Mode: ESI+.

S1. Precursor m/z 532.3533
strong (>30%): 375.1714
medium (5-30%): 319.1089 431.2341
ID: Candidate ion formulas, none certain: C31H51NO4P+ 0.39. RT = 17.9 min

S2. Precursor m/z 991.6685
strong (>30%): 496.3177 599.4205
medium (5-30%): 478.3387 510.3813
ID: The ion is C48H101N2O14P2+. A better scan would help confirm this. (p = 0.97). RT = 17.9 min.
Peak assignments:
478.3387 C24H48NO8+
496.3177 C27H47NO5P+
599.4205 C30H65O7P2+

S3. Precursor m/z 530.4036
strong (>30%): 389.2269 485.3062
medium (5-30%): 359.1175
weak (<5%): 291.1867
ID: Tentative composition C29H56NO7+. A better scan would help confirm this. Some main peaks are unassigned, so the spectrum may be mixed. RT = 16.3 min

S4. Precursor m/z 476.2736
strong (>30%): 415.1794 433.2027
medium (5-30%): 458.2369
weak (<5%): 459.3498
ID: The ion is C21H44NNaO7P+. A better scan would help confirm this. Some main peaks are unassigned, so the spectrum may be mixed. RT = 18.8 min

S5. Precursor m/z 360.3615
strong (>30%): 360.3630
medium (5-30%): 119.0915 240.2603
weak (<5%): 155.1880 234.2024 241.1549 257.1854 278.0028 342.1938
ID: The ion is C25H46N+. A better scan would help confirm this. RT = 18.9 min

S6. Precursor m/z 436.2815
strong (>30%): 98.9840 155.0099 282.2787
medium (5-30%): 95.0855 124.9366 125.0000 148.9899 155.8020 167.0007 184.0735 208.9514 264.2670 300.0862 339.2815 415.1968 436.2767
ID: Tentatively the lipid LPE O-16:2 (C21H42NO6P, [M+H]+). (p = 0.65). RT = 19.0 min.
Peak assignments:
95.0855 C7H11+
98.9840 H4O4P+
125.0000 C2H6O4P+
155.0099 C3H8O5P+
184.0735 C5H15NO4P+
282.2787 C18H36NO+ (C3H7O5P lost)
436.2767 C21H43NO6P+ precursor

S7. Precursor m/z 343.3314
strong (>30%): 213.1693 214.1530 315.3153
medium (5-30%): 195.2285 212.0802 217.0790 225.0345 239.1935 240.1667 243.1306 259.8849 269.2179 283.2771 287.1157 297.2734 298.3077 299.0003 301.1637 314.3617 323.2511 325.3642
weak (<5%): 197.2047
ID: Tentative composition C20H43N2O2+. A better scan would help confirm this. Some main peaks are unassigned, so the spectrum may be mixed. RT = 16.9 min

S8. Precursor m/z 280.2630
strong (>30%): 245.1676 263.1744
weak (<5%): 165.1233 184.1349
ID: The ion is C18H34NO+. A better scan would help confirm this. Some main peaks are unassigned, so the spectrum may be mixed. RT = 18.4 min

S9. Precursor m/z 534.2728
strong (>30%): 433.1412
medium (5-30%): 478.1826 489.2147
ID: Tentative composition C34H36N3O3+. A better scan would help confirm this. RT = 20.0 min

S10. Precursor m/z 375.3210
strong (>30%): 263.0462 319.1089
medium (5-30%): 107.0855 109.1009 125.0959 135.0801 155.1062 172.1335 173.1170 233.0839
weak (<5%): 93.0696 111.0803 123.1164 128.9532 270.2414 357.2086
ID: Fragments with one fitting formula: 173.1170 C9H17O3+, 172.1335 C9H18NO2+, 135.0801 C9H11O+, 125.0959 C8H13O+, 109.1009 C8H13+, 107.0855 C8H11+. RT = 17.4 min

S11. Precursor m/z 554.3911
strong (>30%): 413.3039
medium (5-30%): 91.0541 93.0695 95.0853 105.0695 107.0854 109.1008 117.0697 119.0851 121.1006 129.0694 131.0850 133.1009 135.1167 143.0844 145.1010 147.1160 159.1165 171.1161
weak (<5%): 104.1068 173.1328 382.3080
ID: Fragments with one fitting formula: 171.1161 C13H15+, 159.1165 C12H15+, 147.1160 C11H15+, 145.1010 C11H13+, 135.1167 C10H15+, 133.1009 C10H13+, 131.0850 C10H11+, 129.0694 C10H9+, 121.1006 C9H13+, 119.0851 C9H11+, 117.0697 C9H9+, 109.1008 C8H13+, 107.0854 C8H11+, 105.0695 C8H9+, 95.0853 C7H11+, 93.0695 C7H9+, 91.0541 C7H7+. RT = 18.0 min

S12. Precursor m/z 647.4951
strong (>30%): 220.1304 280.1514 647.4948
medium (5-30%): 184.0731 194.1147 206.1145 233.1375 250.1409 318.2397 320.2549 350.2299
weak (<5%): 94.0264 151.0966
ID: Likely formula C36H68N2O6 ([M+Na]+, ion C36H68N2NaO6+). (p = 0.76). RT = 18.5 min.
Peak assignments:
94.0264 C3H5NNaO+
151.0966 C6H15O4+
194.1147 C9H17NNaO2+
206.1145 C10H17NNaO2+
220.1304 C11H19NNaO2+
233.1375 C11H21O5+
250.1409 C12H21NNaO3+
280.1514 C13H23NNaO4+
318.2397 C18H33NNaO2+
320.2549 C18H35NNaO2+
350.2299 C18H33NNaO4+
647.4948 C36H68N2NaO6+ precursor

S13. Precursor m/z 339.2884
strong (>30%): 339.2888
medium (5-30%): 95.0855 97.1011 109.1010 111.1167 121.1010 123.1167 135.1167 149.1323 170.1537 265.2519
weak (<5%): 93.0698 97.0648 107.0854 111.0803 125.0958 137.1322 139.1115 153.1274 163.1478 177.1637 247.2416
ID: Likely formula C21H40O4 ([M+H-H2O]+, ion C21H39O3+). (p = 0.84). RT = 19.0 min.
Peak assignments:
93.0698 C7H9+
95.0855 C7H11+
97.0648 C6H9O+
97.1011 C7H13+
107.0854 C8H11+
109.1010 C8H13+
111.0803 C7H11O+
111.1167 C8H15+
121.1010 C9H13+
123.1167 C9H15+
125.0958 C8H13O+
135.1167 C10H15+
137.1322 C10H17+
139.1115 C9H15O+
149.1323 C11H17+ (C10H22O3 lost)
153.1274 C10H17O+ (C11H22O2 lost)
163.1478 C12H19+ (C9H20O3 lost)
177.1637 C13H21+ (C8H18O3 lost)
247.2416 C18H31+ (C3H8O3 lost)
265.2519 C18H33O+ (C3H6O2 lost)
339.2888 C21H39O3+ precursor

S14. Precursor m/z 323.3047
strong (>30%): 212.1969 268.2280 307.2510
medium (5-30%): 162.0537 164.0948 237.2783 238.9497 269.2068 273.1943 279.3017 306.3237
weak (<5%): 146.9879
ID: The ion is C20H39N2O+. A better scan would help confirm this. Some main peaks are unassigned, so the spectrum may be mixed. RT = 17.7 min

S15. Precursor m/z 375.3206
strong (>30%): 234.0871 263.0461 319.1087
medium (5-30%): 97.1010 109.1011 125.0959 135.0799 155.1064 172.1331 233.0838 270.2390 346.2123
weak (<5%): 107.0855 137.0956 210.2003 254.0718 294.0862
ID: Fragments with one fitting formula: 172.1331 C9H18NO2+, 155.1064 C9H15O2+, 125.0959 C8H13O+, 109.1011 C8H13+, 97.1010 C7H13+. RT = 18.4 min

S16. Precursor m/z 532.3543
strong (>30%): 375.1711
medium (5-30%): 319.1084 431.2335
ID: Candidate ion formulas, none certain: C31H51NO4P+ 0.10. RT = 19.7 min

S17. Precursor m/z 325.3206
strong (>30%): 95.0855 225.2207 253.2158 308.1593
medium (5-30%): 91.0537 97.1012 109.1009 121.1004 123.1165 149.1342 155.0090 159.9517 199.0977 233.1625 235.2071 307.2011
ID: Tentative composition C20H41N2O+. A better scan would help confirm this. (p = 0.77). RT = 19.3 min.
Peak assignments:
91.0537 C7H7+
95.0855 C7H11+
97.1012 C7H13+
109.1009 C8H13+
121.1004 C9H13+
123.1165 C9H15+
225.2207 C15H29O+ (C5H12N2 lost)

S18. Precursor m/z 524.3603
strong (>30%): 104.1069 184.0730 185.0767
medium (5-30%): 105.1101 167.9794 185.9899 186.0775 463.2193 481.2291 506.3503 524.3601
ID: Tentative composition C26H53NO7P+. What was isolated is the M+2 isotope of that ion. (p = 0.80). RT = 19.1 min

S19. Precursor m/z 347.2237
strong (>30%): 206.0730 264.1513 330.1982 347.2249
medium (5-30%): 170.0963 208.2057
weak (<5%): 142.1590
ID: Tentative composition C21H32ClN2+. (p = 0.66). RT = 19.3 min.
Peak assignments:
142.1590 C9H20N+
170.0963 C12H12N+ (C9H20ClN lost)
206.0730 C12H13ClN+ (C9H19N lost)
208.2057 C14H26N+ (C7H6ClN lost)
264.1513 C16H23ClN+ (C5H9N lost)
330.1982 C21H29ClN+ (NH3 lost)
347.2249 C21H32ClN2+ precursor

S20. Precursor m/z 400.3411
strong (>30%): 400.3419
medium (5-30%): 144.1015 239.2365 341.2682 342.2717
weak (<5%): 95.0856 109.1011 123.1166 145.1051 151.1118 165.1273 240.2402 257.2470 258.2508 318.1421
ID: The ion is C23H46NO4+. (p = 1.00). RT = 17.0 min.
Peak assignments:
95.0856 C7H11+
109.1011 C8H13+
123.1166 C9H15+
144.1015 C7H14NO2+
165.1273 C11H17O+
239.2365 C16H31O+ (C7H15NO3 lost)
257.2470 C16H33O2+ (C7H13NO2 lost)
341.2682 C20H37O4+ (C3H9N lost)
400.3419 C23H46NO4+ precursor

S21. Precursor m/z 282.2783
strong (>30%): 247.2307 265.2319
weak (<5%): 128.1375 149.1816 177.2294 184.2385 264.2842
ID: Tentative composition C18H36NO+. Some main peaks are unassigned, so the spectrum may be mixed. RT = 18.6 min

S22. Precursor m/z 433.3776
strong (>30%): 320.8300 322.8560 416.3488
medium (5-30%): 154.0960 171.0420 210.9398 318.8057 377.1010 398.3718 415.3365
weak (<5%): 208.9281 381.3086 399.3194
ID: Tentative composition C27H49N2O2+. A better scan would help confirm this. Some main peaks are unassigned, so the spectrum may be mixed. RT = 19.7 min

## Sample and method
Source: Mus musculus
MS platform: LTQ Orbitrap Velos
Study design: Lipidomics of C57BL/6J mouse cortex after infection with wild-type West Nile virus, an E218A mutant, or mock inoculation with PBS. Samples were collected at 1, 2, 4 and 6 days after infection with 5 mice per group.
Time: 2 days
Extract: MPLEx chloroform/methanol, lipid phase
Method: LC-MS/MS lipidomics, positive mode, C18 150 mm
Strain: C57BL/6J
Treatment: mock (PBS)
Material: brain cortex
Study: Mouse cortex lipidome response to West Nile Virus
Tags: omics, lipidomics, WNV
